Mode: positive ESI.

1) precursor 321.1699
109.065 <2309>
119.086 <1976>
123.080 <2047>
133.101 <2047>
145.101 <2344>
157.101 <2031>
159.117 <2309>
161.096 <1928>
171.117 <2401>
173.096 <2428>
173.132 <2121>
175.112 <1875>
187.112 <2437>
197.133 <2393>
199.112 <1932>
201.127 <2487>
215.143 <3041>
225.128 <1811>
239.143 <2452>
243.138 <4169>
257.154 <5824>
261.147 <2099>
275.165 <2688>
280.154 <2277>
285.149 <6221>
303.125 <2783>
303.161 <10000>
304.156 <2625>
Neutral losses: 2 H2O to 285.149, CH2O2 to 275.165, CH2O2 + H2O to 257.154, C6H10O5 to 159.117. Fragments with one fitting formula: 173.132 C13H17+, 171.117 C13H15+, 159.117 C12H15+, 157.101 C12H13+, 145.101 C11H13+, 133.101 C10H13+, 123.080 C8H11O+, 119.086 C9H11+, 109.065 C7H9O+. No formula scored well. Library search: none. It comes off at 293 s.

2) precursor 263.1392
103.021 <837>
105.070 <696> C8H9+ (loss of C6H10N2O3)
110.060 <794> C6H8NO+ (loss of C8H11NO2)
119.086 <840> C9H11+ (loss of C5H8N2O3)
124.076 <3979> C7H10NO+ (loss of C7H9NO2)
126.092 <895> C7H12NO+ (loss of C7H7NO2)
133.101 <896> C10H13+ (loss of C4H6N2O3)
138.055 <2290> C7H8NO2+ (loss of C7H11NO)
139.063 <2561> C7H9NO2+•
147.081 <898> C10H11O+ (loss of C4H8N2O2)
152.071 <641> C8H10NO2+ (loss of C6H9NO)
157.101 <1141> C12H13+ (loss of C2H6N2O3)
159.082 <806>
159.117 <676> C12H15+ (loss of C2H4N2O3)
161.096 <760> C11H13O+ (loss of C3H6N2O2)
171.117 <635> C13H15+ (loss of CH4N2O3)
175.112 <1156> C12H15O+ (loss of C2H4N2O2)
176.107 <1383> C11H14NO+ (loss of C3H5NO2)
185.096 <686> C13H13O+ (loss of CH6N2O2)
199.112 <980>
202.123 <907> C13H16NO+ (loss of CH3NO2)
203.106 <1105>
217.121 <1423>
218.118 <2974> C13H16NO2+ (loss of CH3NO)
245.120 <1384>
245.156 <651>
246.113 <1595> C14H16NO3+ (loss of NH3)
263.138 <10000> C14H19N2O3+ (precursor)
Ion formula C14H19N2O3+; adduct and structure open. This scan alone may not settle the call. It comes off at 293 s.

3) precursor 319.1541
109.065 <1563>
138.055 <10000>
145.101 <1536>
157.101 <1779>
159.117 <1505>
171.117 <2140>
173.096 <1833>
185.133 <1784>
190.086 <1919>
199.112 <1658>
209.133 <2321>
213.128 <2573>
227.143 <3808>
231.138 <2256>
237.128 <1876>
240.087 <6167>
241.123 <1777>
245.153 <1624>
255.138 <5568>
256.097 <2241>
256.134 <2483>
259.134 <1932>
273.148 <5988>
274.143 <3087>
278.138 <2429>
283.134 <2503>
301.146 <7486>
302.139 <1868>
Neutral losses: 2 H2O to 283.134, CH2O2 to 273.148, C2H4O2 to 259.134, CH2O2 + H2O to 255.138. Fragments with one fitting formula: 171.117 C13H15+, 159.117 C12H15+, 157.101 C12H13+, 145.101 C11H13+, 138.055 C7H8NO2+, 109.065 C7H9O+. No formula scored well. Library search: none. It comes off at 294 s.

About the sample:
Source given for the study: environmental samples
Mass spectrometer: Q Exactive
Study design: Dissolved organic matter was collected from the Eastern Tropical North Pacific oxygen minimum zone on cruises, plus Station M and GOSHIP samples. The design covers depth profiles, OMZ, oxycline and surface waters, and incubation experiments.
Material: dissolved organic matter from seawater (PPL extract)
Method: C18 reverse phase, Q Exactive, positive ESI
Extract: solid phase extraction (PPL), methanol
Dataset: Lab ETNP 2017 and 2018
Repository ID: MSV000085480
